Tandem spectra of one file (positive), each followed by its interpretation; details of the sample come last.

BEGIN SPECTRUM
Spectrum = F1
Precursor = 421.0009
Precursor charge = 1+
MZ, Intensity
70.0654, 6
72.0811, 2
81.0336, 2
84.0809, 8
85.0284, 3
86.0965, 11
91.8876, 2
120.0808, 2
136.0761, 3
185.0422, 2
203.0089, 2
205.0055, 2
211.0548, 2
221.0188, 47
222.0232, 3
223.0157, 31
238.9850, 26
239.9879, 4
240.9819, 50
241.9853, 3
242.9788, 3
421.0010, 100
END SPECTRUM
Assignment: Small ions: 136.0761 C8H10NO+, 86.0965 C5H12N+, 85.0284 C4H5O2+, 84.0809 C5H10N+, 70.0654 C4H8N+. No formula scored well. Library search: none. Retention 144 s.

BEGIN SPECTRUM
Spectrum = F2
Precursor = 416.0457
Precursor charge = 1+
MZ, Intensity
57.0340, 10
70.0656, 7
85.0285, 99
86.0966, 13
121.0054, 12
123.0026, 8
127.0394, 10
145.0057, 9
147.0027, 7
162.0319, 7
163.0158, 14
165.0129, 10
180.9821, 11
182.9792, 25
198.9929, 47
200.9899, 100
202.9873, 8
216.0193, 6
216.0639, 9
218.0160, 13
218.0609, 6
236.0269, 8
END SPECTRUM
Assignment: Ion formula probably C12H23Cl3NO8+. The selected precursor is its M+2 isotope peak. Retention 144 s.

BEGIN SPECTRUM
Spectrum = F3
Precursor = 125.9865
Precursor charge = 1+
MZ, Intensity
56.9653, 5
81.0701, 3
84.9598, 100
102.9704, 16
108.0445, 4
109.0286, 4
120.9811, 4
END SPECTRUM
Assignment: Reads as calcium adduct ion (CaC3H4NO2+). Retention 144 s.

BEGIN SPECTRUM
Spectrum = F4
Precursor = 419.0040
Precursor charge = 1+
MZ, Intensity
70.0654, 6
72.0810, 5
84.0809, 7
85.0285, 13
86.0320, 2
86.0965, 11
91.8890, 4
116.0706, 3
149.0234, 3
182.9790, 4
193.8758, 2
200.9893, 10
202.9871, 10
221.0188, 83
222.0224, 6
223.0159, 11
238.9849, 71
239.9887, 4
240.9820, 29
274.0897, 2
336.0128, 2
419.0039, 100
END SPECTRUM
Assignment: Small ions: 86.0965 C5H12N+, 85.0285 C4H5O2+, 84.0809 C5H10N+, 72.0810 C4H10N+, 70.0654 C4H8N+. No formula scored well. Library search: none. Retention 145 s.

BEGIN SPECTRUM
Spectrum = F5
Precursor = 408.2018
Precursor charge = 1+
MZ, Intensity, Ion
62.0605, 100, C2H8NO+
84.0809, 11, C5H10N+
86.0966, 15, C5H12N+
123.0442, 24, C7H7O2+
129.1022, 7, 
137.0601, 28, C8H9O2+
147.0443, 41, C9H7O2+
149.0601, 10, C9H9O2+
161.0595, 8, C10H9O2+
163.0754, 53, C10H11O2+
164.0789, 7, 
165.0547, 11, C9H9O3+
181.0863, 28, C10H13O3+
182.0941, 8, 
189.0913, 29, C12H13O2+
207.1020, 31, C12H15O3+
236.0915, 8, C12H14NO4+
271.0969, 9, 
273.1124, 13, C16H17O4+
299.1284, 21, C18H19O4+
317.1382, 27, C18H21O5+
329.1388, 8, C19H21O5+
END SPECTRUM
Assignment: Ion C21H30NO7+, likely [M+H]+ of C21H29NO7; structure open. Retention 145 s.

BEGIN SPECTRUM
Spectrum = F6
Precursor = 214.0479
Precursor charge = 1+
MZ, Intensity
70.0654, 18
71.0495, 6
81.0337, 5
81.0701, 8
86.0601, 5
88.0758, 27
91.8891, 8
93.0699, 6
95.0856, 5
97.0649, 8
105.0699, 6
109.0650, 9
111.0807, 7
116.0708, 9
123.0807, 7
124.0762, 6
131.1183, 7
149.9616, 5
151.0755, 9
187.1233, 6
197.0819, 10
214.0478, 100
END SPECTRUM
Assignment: Neutral losses: H3PO4 to 116.0708. Small ions: 116.0708 C5H10NO2+, 105.0699 C8H9+, 88.0758 C4H10NO+, 86.0601 C4H8NO+, 81.0337 C5H5O+, 71.0495 C4H7O+, 70.0654 C4H8N+. No formula scored well. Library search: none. Retention 146 s.

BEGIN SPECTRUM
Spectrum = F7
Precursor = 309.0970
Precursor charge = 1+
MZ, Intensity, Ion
70.0654, 4, 
72.0811, 5, 
81.0337, 7, C5H5O+
84.0809, 4, 
86.0965, 5, 
90.0914, 4, 
96.0444, 8, 
111.0442, 7, C6H7O2+
116.0708, 4, 
129.0549, 22, C6H9O3+
130.0584, 3, 
130.0868, 4, 
136.0622, 6, 
137.0602, 3, 
139.0394, 100, C7H7O3+
140.0429, 12, 
141.0703, 6, C11H9+
148.0970, 4, 
162.0410, 3, 
163.0389, 6, C9H7O3+
181.0498, 97, C9H9O4+
182.0535, 11, 
END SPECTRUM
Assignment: Ion formula probably C15H17O7+. Retention 147 s.
Structure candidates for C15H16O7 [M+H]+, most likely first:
  OC1=CC(C2Oc3cc(O)cc(O)c3CC2O)CC(O)=C1O 12%
  none of these 88%

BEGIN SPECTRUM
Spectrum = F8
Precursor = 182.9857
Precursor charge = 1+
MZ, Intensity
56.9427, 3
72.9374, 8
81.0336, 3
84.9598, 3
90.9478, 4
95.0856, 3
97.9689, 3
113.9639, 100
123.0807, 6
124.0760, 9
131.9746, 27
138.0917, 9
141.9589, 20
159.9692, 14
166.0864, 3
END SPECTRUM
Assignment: Likely inorganic or metal-containing ion. Retention 148 s.
